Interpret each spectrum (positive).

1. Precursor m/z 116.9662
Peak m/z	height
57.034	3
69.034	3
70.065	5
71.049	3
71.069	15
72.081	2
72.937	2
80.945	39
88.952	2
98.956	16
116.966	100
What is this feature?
Mass differences fit H2O to 98.956, 2 H2O to 80.945. Formula: undetermined. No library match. RT = 106 s

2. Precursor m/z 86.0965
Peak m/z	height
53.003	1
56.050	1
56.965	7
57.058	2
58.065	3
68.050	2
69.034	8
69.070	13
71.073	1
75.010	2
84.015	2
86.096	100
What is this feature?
C5H12N+; most likely C5H11N as [M+H]+. No structure assigned. RT = 107 s

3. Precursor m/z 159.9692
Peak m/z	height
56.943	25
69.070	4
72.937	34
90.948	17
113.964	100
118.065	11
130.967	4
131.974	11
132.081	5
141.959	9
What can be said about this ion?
Reads as inorganic or metal-containing ion. RT = 108 s

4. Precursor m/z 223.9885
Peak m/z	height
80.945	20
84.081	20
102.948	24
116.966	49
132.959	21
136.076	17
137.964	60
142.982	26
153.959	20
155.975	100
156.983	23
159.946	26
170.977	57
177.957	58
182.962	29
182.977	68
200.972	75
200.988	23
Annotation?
Reads as inorganic or metal-containing ion. RT = 109 s

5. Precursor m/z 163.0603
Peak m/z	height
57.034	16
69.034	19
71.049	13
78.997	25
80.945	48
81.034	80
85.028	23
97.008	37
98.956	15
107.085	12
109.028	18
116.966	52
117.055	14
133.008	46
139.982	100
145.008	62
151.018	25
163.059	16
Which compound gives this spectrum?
Composition C6H11O5+; not identified further. Much of the strong signal is not assigned to this ion. RT = 110 s

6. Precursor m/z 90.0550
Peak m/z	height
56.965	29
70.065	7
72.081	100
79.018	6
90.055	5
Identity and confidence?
Composition C3H8NO2+; not identified further. Much of the strong signal is not assigned to this ion. RT = 110 s

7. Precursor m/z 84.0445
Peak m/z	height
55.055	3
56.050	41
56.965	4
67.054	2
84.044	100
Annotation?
C4H6NO+; most likely C4H5NO as [M+H]+. No structure assigned. RT = 110 s.
Peaks:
- 56.050 C3H6N+
- 84.044 C4H6NO+ (precursor)

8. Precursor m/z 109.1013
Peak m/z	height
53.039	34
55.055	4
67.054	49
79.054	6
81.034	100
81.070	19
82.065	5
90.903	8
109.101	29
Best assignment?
Composition C8H13+; not identified further. RT = 111 s.
Peaks:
- 53.039 C4H5+
- 55.055 C4H7+
- 67.054 C5H7+
- 79.054 C6H7+
- 81.070 C6H9+
- 109.101 C8H13+ (precursor)

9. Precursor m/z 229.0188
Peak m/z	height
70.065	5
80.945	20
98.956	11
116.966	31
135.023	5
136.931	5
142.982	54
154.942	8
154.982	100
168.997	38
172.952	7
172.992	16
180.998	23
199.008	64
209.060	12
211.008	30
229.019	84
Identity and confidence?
Mass differences fit H2O to 211.008, CH2O to 199.008, C2H4O2 to 168.997. Formula: undetermined. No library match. RT = 112 s

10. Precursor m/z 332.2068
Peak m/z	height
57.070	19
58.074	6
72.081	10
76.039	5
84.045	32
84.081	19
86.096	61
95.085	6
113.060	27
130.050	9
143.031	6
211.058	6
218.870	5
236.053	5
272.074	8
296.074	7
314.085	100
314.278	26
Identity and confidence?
C16H30NO6+; most likely C16H29NO6 as [M+H]+. No structure assigned. A better scan would help confirm this. RT = 112 s.
Peaks:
- 57.070 C4H9+
- 72.081 C4H10N+
- 76.039 C2H6NO2+
- 84.045 C4H6NO+
- 84.081 C5H10N+
- 86.096 C5H12N+
- 95.085 C7H11+
- 113.060 C6H9O2+
- 130.050 C5H8NO3+
Chance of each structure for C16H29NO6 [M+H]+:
- 0.12 3-hydroxyundecanoyl glutamic acid, CCCCCCCCC(O)CC(=O)NC(CCC(=O)O)C(=O)O (in silico)
- 0.88 not listed

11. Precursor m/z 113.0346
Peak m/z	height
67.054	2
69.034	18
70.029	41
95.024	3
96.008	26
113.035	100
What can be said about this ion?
Tentatively Uracil, O=c1cc[nH]c(=O)[nH]1 or a related isomer (C4H4N2O2, [M+H]+). RT = 113 s.
Peaks:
- 70.029 C3H4NO+
- 95.024 C4H3N2O+
- 96.008 C4H2NO2+
- 113.035 C4H5N2O2+ (precursor)
Chance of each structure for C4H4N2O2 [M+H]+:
- 0.44 Uracil, O=c1cc[nH]c(=O)[nH]1
- 0.56 not listed

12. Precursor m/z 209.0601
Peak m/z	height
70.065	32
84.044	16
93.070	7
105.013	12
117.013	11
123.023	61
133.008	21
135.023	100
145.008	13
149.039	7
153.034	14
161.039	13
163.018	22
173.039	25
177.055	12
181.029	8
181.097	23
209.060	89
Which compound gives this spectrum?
Mass differences fit 2 H2O to 173.039, C2H6O to 163.018. Small ions: 84.044 C4H6NO+, 70.065 C4H8N+. Possible markers: 84.044 (glutamate or glutamine fragment), 70.065 (proline immonium). Formula: undetermined. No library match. RT = 114 s

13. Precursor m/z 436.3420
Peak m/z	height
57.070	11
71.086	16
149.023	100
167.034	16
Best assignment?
C26H46NO4+; most likely C26H42O4 as [M+NH4]+. No structure assigned. RT = 115 s.
Peaks:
- 57.070 C4H9+
- 71.086 C5H11+
- 149.023 C8H5O3+
- 167.034 C8H7O4+
Chance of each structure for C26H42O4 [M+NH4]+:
- 0.11 Dinonyl phthalate, CCCCCCCCCOC(=O)c1ccccc1C(=O)OCCCCCCCCC
- 0.05 Octyl decyl phthalate, CCCCCCCCCCOC(=O)c1ccccc1C(=O)OCCCCCCCC
- 0.04 1-O-heptyl 2-O-undecyl benzene-1,2-dicarboxylate, CCCCCCCCCCCOC(=O)c1ccccc1C(=O)OCCCCCCC
- 0.03 bis(2-ethylheptyl) benzene-1,2-dicarboxylate, CCCCCC(CC)COC(=O)c1ccccc1C(=O)OCC(CC)CCCCC
- 0.77 not listed

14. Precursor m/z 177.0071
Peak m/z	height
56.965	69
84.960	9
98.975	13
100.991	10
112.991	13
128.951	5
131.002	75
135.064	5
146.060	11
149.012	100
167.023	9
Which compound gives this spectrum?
Probably not a sample metabolite as such: calcium adduct ion, CaC4H9O5+. RT = 115 s

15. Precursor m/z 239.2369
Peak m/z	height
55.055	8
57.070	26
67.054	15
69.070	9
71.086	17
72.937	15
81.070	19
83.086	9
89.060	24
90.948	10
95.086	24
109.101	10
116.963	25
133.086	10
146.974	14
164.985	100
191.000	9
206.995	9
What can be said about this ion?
Composition C16H31O+; not identified further. A better scan would help confirm this. Much of the strong signal is not assigned to this ion. RT = 116 s

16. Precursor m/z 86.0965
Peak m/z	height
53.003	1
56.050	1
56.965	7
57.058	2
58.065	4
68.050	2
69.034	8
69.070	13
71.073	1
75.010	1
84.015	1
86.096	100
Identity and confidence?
C5H12N+; most likely C5H11N as [M+H]+. No structure assigned. RT = 117 s.
Peaks:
- 56.050 C3H6N+
- 58.065 C3H8N+
- 69.070 C5H9+
- 86.096 C5H12N+ (precursor)
Chance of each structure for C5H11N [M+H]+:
- 0.07 pentan-2-imine, CCCC(C)=N
- 0.06 Piperidine, C1CCNCC1
- 0.03 2-methylbutan-1-imine, CCC(C)C=N
- 0.84 not listed

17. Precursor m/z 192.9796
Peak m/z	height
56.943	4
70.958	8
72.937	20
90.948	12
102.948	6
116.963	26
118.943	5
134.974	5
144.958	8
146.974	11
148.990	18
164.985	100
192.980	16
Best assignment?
Probably not a sample metabolite as such: iron adduct ion, FeC4H9O5+. RT = 117 s

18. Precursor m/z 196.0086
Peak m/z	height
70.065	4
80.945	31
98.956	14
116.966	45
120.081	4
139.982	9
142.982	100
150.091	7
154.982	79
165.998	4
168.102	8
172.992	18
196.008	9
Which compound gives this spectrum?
Reads as inorganic or metal-containing ion. RT = 117 s

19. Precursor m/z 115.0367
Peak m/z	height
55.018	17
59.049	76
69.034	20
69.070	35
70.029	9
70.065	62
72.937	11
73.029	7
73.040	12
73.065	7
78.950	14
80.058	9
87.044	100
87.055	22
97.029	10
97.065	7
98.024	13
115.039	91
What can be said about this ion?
Small ions: 73.040 C2H5N2O+, 73.029 C3H5O2+, 70.029 C3H4NO+, 59.049 C3H7O+. Formula: undetermined. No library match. RT = 118 s

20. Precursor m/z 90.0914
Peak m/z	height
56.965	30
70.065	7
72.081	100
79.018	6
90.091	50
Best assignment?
Tentatively Dimethylethanolamine, CN(C)CCO or a related isomer (C4H11NO, [M+H]+). RT = 119 s.
Peaks:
- 72.081 C4H10N+
- 90.091 C4H12NO+ (precursor)
Chance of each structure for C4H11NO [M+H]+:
- 0.49 Dimethylethanolamine, CN(C)CCO
- 0.51 not listed

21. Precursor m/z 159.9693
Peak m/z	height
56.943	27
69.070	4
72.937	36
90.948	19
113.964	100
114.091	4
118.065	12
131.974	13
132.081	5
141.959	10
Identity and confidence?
Reads as inorganic or metal-containing ion. RT = 119 s

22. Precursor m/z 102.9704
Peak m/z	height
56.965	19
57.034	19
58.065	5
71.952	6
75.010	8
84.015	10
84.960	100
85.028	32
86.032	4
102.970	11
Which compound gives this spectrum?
Mass differences fit H2O to 84.960, CH2O2 to 56.965. Formula: undetermined. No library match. RT = 120 s

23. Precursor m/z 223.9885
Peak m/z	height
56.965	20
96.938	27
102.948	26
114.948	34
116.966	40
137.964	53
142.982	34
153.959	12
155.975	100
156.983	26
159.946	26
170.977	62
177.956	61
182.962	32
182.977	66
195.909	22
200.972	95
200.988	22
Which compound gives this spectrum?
Reads as inorganic or metal-containing ion. RT = 120 s

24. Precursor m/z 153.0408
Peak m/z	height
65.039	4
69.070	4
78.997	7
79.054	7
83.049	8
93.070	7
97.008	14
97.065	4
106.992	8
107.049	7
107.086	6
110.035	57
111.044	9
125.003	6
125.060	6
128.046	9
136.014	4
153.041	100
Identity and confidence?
C5H5N4O2+; most likely C5H4N4O2 as [M+H]+. No structure assigned. RT = 120 s

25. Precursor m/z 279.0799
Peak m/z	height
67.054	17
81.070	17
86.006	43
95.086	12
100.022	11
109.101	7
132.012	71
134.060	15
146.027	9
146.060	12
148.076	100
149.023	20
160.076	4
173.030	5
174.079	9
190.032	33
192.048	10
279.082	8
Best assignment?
Likely O=C(O)C1CSC(Cc2c[nH]c3ccc(O)cc23)N1 (C13H14N2O3S, [M+H]+). RT = 122 s.
Peaks:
- 67.054 C5H7+
- 81.070 C6H9+
- 86.006 C3H4NS+
- 95.086 C7H11+
- 100.022 C4H6NS+
- 132.012 C4H6NO2S+ from *C1NC(C(=O)O)CS1
- 134.060 C8H8NO+ from *c1c[nH]c2ccc(O)cc12
- 146.027 C5H8NO2S+ from *CC1NC(C(=O)O)CS1
- 146.060 C9H8NO+ from *Cc1c[nH]c2ccc(O)cc12
- 148.076 C9H10NO+ from *Cc1c[nH]c2ccc(O)cc12
- 149.023 C8H5O3+
- 160.076 C10H10NO+
- 190.032 C10H8NOS+
- 192.048 C10H10NOS+
- 279.082 C13H15N2O3S+ (precursor)
Chance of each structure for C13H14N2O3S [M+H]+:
- 0.72 O=C(O)C1CSC(Cc2c[nH]c3ccc(O)cc23)N1
- 0.28 not listed

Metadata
Species: Mus musculus
Mass spectrometer: Q Exactive
This injection: method: reverse phase C8, positive ESI, Q Exactive Plus, ddMS2; material: large intestine tissue; health: Chagas disease; treatment: Trypanosoma cruzi infection; setting: 2.5 cm from anus; time: 12 days post infection
Study: Mice GIMap Large-Intestine Positive
Repository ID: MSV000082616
